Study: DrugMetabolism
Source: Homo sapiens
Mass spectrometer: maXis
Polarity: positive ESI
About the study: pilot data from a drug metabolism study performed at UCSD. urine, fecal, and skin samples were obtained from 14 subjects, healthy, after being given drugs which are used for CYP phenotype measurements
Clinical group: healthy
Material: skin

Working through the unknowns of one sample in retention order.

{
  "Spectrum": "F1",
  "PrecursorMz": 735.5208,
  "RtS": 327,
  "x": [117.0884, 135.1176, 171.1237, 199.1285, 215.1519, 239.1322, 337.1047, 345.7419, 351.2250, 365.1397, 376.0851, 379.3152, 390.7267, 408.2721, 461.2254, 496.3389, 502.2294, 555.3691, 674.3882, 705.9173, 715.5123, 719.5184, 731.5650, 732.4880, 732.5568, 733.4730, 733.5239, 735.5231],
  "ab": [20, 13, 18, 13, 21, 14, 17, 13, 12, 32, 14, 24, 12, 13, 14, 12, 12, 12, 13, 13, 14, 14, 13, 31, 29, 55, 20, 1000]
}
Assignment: Tentative composition C37H76NaO12+. Another ion of the same compound would help confirm this.

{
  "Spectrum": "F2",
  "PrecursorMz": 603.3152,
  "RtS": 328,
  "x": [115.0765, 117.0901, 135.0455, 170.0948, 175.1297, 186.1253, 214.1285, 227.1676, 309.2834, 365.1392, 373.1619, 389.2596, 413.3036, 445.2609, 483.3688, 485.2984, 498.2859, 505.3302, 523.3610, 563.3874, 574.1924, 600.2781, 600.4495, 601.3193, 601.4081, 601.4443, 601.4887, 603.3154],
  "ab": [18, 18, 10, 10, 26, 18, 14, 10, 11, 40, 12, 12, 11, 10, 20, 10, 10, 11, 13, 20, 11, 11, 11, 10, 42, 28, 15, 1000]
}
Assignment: Losses from the precursor: SO3 to 523.3610. Small ions: 115.0765 C6H11O2+. Formula: undetermined. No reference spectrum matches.

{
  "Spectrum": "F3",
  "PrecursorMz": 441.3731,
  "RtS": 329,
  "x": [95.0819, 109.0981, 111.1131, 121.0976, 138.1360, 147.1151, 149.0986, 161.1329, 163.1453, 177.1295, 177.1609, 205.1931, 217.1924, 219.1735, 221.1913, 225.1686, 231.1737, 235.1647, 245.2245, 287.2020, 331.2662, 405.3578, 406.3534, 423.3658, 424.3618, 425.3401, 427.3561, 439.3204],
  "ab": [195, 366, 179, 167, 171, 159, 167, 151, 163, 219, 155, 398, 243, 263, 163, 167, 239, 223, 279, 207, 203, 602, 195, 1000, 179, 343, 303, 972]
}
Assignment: Fragments: 427.3561 C29H47O2+, 425.3401 C29H45O2+, 245.2245 C18H29+, 219.1735 C15H23O+, 217.1924 C16H25+, 205.1931 C15H25+. Tentative composition C30H49O2+.

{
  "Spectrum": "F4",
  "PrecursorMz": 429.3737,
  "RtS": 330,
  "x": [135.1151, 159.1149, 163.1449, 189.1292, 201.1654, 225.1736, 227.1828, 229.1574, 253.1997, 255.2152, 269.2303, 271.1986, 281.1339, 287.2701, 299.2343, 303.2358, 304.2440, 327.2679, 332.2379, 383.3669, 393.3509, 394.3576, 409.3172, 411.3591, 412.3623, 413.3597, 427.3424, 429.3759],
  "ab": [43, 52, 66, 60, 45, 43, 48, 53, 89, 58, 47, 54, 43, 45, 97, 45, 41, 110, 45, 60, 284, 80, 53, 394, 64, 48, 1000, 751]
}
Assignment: Losses from the precursor: H2O to 411.3591, 2 H2O to 393.3509. Peaks explained: 411.3591 C29H47O+, 393.3509 C29H45+. Tentative composition C29H49O2+.

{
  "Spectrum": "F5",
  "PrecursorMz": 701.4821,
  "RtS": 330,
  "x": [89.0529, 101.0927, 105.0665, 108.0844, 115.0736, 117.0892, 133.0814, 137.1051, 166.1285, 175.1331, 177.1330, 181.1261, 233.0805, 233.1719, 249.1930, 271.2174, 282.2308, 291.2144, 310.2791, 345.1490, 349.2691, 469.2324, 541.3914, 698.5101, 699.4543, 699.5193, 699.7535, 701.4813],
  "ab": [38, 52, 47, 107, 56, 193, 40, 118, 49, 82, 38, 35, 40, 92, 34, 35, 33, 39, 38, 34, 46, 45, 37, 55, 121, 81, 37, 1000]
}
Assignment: Tentative composition C36H70NaO11+. A better scan would help confirm this.

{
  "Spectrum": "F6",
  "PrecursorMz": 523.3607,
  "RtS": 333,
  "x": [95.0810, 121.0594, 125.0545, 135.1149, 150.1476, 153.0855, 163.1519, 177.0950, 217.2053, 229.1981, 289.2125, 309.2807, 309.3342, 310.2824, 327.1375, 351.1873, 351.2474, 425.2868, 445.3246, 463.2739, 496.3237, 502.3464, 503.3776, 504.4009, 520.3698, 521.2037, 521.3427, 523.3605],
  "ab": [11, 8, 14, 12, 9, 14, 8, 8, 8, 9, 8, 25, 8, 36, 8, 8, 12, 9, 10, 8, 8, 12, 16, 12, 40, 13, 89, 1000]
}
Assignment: Tentative composition C28H52NaO7+. A better scan would help confirm this.

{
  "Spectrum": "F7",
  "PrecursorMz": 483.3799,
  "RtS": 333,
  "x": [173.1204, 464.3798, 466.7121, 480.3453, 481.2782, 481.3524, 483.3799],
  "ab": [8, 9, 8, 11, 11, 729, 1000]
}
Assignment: Tentative composition C30H52NaO3+. A better scan would help confirm this.

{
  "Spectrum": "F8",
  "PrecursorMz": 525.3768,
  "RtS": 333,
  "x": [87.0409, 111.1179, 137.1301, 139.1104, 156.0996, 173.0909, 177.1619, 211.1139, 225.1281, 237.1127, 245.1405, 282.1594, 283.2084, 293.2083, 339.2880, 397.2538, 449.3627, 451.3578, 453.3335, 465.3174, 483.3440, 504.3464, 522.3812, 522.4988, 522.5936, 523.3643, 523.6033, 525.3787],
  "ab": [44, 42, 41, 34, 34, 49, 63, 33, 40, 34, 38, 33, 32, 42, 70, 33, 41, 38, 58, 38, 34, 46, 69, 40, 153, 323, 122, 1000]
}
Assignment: Ion formula C28H54NaO7+; adduct and structure open. A better scan would help confirm this.

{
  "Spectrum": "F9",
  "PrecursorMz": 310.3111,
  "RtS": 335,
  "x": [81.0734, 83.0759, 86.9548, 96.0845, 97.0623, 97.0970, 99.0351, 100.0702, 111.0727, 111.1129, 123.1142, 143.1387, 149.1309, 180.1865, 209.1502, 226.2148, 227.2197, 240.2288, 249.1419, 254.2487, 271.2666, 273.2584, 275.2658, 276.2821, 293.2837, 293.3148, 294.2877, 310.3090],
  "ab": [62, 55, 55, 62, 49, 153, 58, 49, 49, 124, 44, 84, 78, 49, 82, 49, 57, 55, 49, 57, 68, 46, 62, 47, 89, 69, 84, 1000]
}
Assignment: Losses from the precursor: NH3 to 293.2837, C4H8 to 254.2487. Ion formula C20H40NO+; adduct and structure open. A better scan would help confirm this.

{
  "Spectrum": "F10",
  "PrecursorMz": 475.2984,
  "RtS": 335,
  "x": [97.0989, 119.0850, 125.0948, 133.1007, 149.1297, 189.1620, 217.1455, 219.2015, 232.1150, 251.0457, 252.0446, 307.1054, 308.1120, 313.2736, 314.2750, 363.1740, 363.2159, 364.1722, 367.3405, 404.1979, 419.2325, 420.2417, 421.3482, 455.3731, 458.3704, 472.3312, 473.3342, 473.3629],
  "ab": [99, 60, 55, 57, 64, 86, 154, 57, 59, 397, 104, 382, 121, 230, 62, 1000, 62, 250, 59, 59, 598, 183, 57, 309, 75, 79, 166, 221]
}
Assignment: Losses from the precursor: C4H8 to 419.2325. [M+H]+ of C28H43O4P; best candidate, uncertain: bis(2,4-ditert-butylphenyl) hydrogen phosphate, CC(C)(C)c1ccc(OP(=O)(O)Oc2ccc(C(C)(C)C)cc2C(C)(C)C)c(C(C)(C)C)c1. A better scan would help confirm this.
Ranked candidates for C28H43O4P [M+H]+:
  bis(2,4-ditert-butylphenyl) hydrogen phosphate, CC(C)(C)c1ccc(OP(=O)(O)Oc2ccc(C(C)(C)C)cc2C(C)(C)C)c(C(C)(C)C)c1, p=53%
  bis(3,5-ditert-butylphenyl) hydrogen phosphate, CC(C)(C)c1cc(OP(=O)(O)Oc2cc(C(C)(C)C)cc(C(C)(C)C)c2)cc(C(C)(C)C)c1, p=3%
  none of these, p=44%

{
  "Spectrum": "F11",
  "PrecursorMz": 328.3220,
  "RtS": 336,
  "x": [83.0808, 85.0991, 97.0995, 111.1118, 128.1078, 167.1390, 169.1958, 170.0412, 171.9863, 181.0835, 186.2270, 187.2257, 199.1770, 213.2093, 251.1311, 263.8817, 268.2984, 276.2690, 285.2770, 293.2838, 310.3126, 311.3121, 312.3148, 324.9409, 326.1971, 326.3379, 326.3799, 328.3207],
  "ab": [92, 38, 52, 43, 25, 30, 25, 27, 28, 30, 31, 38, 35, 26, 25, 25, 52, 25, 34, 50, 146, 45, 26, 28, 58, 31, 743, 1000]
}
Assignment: Losses from the precursor: H2O to 310.3126. Main product ions: 293.2838 C20H37O+, 268.2984 C18H38N+, 97.0995 C7H13+, 85.0991 C6H13+. Tentative composition C20H42NO2+.

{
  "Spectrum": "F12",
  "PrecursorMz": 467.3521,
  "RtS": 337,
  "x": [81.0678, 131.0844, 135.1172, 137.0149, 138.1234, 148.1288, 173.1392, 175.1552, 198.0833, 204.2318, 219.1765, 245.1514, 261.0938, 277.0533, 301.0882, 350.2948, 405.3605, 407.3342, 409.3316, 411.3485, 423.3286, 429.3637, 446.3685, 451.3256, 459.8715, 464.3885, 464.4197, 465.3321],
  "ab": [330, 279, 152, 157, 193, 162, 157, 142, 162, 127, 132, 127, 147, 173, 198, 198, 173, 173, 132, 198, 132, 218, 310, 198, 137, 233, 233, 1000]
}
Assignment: Tentative composition C31H47O3+. A better scan would help confirm this.

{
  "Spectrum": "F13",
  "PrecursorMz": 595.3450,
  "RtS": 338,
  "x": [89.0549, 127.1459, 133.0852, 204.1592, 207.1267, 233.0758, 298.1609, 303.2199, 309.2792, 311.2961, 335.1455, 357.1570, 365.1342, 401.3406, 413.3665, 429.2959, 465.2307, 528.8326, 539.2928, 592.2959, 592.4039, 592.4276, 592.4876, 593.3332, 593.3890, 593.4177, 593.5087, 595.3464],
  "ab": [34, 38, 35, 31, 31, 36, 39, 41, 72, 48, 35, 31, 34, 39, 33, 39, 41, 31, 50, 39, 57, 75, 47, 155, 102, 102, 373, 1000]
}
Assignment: Tentative composition C30H52NaO10+. Another ion of the same compound would help confirm this.

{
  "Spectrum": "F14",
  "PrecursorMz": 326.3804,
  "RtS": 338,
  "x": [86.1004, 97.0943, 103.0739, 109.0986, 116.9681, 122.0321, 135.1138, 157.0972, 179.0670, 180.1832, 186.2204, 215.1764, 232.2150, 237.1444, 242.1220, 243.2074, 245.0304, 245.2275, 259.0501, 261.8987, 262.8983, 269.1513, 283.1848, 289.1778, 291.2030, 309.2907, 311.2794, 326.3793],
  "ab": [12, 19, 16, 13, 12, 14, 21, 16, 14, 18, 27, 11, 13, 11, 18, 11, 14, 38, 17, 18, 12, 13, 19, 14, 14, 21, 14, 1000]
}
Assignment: Tentative composition C22H48N+. A better scan would help confirm this.

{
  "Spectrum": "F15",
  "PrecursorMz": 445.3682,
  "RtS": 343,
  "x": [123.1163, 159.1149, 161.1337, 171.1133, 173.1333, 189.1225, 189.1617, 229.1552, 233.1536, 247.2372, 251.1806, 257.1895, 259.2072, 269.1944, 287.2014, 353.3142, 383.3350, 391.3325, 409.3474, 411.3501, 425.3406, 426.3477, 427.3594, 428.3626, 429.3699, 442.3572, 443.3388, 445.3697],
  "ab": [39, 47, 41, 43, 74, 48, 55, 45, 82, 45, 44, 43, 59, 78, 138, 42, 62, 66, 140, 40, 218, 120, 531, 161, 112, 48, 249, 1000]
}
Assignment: Losses from the precursor: H2O to 427.3594, 2 H2O to 409.3474, 3 H2O to 391.3325. Fragment formulas: 427.3594 C29H47O2+, 409.3474 C29H45O+. Tentative composition C29H49O3+.

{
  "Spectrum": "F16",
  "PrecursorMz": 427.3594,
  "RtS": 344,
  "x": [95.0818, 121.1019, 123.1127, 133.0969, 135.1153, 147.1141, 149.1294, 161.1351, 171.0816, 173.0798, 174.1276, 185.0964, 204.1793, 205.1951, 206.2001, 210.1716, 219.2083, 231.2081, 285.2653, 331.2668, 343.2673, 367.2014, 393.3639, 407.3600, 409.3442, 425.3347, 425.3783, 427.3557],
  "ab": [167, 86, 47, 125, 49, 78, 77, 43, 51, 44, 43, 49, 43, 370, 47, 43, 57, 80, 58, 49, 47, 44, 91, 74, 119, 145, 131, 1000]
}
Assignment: Losses from the precursor: H2O to 409.3442. Fragments: 409.3442 C29H45O+, 231.2081 C17H27+, 219.2083 C16H27+, 205.1951 C15H25+, 135.1153 C10H15+, 121.1019 C9H13+. Tentative composition C29H47O2+.

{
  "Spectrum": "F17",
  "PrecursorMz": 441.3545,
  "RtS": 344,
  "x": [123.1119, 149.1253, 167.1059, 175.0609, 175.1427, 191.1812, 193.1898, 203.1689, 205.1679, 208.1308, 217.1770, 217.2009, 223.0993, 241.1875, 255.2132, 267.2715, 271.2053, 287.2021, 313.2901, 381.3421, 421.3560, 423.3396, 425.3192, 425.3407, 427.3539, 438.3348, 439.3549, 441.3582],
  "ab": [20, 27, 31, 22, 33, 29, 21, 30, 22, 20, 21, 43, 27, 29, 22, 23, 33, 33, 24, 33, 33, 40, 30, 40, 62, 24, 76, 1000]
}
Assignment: Losses from the precursor: H2O to 423.3396. Tentative composition C24H50NaO5+. Another ion of the same compound would help confirm this.

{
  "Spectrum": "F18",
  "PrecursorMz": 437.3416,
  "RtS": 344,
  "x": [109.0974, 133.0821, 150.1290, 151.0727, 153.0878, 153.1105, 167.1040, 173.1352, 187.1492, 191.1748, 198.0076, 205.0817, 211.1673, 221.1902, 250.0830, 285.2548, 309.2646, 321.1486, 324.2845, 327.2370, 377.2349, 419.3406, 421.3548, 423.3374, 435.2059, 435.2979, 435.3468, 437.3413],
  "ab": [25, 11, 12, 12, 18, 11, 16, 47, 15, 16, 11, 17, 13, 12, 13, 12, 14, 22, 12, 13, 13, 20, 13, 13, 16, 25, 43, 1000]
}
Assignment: Tentative composition C30H45O2+. A better scan would help confirm this.

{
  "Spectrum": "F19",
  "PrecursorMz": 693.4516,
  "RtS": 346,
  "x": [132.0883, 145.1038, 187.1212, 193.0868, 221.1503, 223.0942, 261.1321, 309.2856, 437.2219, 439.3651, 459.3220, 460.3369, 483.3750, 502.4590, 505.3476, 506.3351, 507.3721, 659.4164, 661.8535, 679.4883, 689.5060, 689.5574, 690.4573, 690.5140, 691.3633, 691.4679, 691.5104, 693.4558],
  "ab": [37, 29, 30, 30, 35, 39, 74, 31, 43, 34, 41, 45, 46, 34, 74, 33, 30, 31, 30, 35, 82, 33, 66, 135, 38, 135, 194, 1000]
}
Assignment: Ion formula C37H66NaO10+; adduct and structure open. Another ion of the same compound would help confirm this.
